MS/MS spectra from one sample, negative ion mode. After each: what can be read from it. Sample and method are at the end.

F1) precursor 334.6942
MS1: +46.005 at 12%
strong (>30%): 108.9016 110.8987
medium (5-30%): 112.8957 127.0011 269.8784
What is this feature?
Likely inorganic or metal-containing ion. It comes off at 22.1 min. Collision energy 35.

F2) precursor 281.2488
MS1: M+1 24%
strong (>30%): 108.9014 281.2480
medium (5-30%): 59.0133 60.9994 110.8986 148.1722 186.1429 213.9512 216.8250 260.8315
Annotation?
Tentative composition C18H33O2-. This scan alone may not settle the call. Some main peaks are unassigned, so the spectrum may be mixed. It comes off at 22.1 min. Collision energy 35.

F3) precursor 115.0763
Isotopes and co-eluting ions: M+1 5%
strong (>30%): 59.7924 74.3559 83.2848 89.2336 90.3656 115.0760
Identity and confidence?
Tentative composition C6H11O2-. This scan alone may not settle the call. Some main peaks are unassigned, so the spectrum may be mixed. It comes off at 22.1 min. Collision energy 35.

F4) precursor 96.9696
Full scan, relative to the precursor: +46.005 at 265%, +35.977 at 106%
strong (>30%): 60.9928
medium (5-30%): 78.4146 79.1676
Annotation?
Tentative composition CH2ClO3-. This scan alone may not settle the call. It comes off at 22.1 min. Collision energy 35.
Peak assignments: m/z 60.9928 CHO3-
Structure candidates, most likely first: Carbonic acid, O=C(O)O as [M+Cl]-: 0.20 | chloromethanetriol, OC(O)(O)Cl as [M-H]-: 0.09 | something else: 0.71

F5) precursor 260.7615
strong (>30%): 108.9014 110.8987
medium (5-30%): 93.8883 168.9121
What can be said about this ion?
Likely inorganic or metal-containing ion. It comes off at 22.1 min. Collision energy 35.

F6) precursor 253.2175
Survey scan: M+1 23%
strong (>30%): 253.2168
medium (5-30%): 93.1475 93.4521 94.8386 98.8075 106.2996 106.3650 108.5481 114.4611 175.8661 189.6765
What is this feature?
Tentative composition C16H29O2-. This scan alone may not settle the call. It comes off at 22.1 min. Collision energy 35.

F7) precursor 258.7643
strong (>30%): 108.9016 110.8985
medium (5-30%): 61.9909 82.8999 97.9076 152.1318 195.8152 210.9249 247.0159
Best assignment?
Likely inorganic or metal-containing ion. It comes off at 22.1 min. Collision energy 35.

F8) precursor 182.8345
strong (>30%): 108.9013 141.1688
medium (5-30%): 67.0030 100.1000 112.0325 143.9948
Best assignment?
Likely inorganic or metal-containing ion. This scan alone may not settle the call. It comes off at 22.1 min. Collision energy 35.

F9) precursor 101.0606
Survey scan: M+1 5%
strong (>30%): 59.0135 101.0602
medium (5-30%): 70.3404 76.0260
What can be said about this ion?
Likely formula C5H10O2 ([M-H]-, ion C5H9O2-). This scan alone may not settle the call. It comes off at 22.2 min. Collision energy 35.
Peak assignments: m/z 101.0602 C5H9O2- precursor | m/z 59.0135 C2H3O2-

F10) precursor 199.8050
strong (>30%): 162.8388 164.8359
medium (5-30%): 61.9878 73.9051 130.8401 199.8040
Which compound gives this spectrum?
Likely inorganic or metal-containing ion. This scan alone may not settle the call. It comes off at 22.2 min. Collision energy 35.

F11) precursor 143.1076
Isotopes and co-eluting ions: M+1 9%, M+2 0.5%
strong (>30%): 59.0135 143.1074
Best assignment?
Likely formula C8H16O2 ([M-H]-, ion C8H15O2-). This scan alone may not settle the call. It comes off at 22.2 min. Collision energy 35.
Peak assignments: m/z 143.1074 C8H15O2- precursor | m/z 59.0135 C2H3O2-
Structure candidates for C8H16O2 [M-H]-, most likely first: Hexyl acetate, CCCCCCOC(C)=O: 0.22 | something else: 0.78

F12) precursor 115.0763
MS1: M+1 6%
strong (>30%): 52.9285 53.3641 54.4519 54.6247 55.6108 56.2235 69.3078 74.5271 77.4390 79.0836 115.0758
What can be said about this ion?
Tentative composition C6H11O2-. This scan alone may not settle the call. Some main peaks are unassigned, so the spectrum may be mixed. It comes off at 22.2 min. Collision energy 35.

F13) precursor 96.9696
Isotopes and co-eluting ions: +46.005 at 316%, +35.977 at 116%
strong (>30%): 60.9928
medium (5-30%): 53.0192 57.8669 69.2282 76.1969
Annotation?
Tentative composition CH2ClO3-. This scan alone may not settle the call. It comes off at 22.2 min. Collision energy 35.
Peak assignments: m/z 60.9928 CHO3-
Structure candidates, most likely first: Carbonic acid, O=C(O)O as [M+Cl]-: 0.20 | chloromethanetriol, OC(O)(O)Cl as [M-H]-: 0.09 | something else: 0.71

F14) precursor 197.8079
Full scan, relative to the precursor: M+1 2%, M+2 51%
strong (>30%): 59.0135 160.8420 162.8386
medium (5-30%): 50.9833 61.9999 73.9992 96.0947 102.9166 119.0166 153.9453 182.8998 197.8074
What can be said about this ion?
Likely inorganic or metal-containing ion. It comes off at 22.2 min. Collision energy 35.

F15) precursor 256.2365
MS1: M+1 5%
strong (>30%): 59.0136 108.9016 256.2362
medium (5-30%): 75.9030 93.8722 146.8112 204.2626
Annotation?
The ion is C16H31O2-. What was isolated is the M+1 isotope of that ion. It comes off at 22.2 min. Collision energy 35.

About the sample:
Organism or sample type: Vibrio cholerae
Mass spectrometer: Thermo Fusion Orbitrap
Study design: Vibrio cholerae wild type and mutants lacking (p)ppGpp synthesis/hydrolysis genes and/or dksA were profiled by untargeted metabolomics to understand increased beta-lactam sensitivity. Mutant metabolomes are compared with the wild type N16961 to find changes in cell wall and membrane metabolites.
Method: hilic neg
Strain: N16961 background
Material: bacterial cells
Sample: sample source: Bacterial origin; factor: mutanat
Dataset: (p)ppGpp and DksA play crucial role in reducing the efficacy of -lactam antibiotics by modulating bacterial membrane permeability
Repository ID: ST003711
